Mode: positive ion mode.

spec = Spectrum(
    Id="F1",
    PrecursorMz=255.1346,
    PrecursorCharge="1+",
    peaks={255.135: (999, "precursor"), 238.109: (68, "C13H12N5+ (NH3 lost)"), 231.978: 73, 228.125: (81, "C12H14N5+ (HCN lost)"), 215.116: (122, "C11H13N5+•"), 215.105: (68, "C10H11N6+ (C3H4 lost)"), 214.108: 280, 214.092: 69, 213.088: (82, "C10H9N6+ (C3H6 lost)"), 187.098: (146, "C10H11N4+ (C3H4N2 lost)"), 184.861: 66, 173.082: (156, "C9H9N4+ (C4H6N2 lost)"), 168.918: 58, 168.187: 68, 148.087: (82, "C8H10N3+"), 135.079: (70, "C7H9N3+•"), 122.071: (88, "C6H8N3+"), 95.061: (91, "C5H7N2+"), 90.049: 58, 83.978: 62, 81.070: (61, "C6H9+"), 75.046: 60, 67.963: 64}
)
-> Composition C13H15N6+; not identified further. Another ion of the same compound would help confirm this. (p = 0.92). Retention time: 19.4 min.

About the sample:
Organism or sample type: Gossypium
MS platform: Q Exactive
Preparation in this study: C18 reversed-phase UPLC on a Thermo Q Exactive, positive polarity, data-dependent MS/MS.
This injection: material: cotton leaves; method: C18 reversed phase UPLC, positive mode, Q Exactive
Title: Massive Cotton pos gutcontent faeces
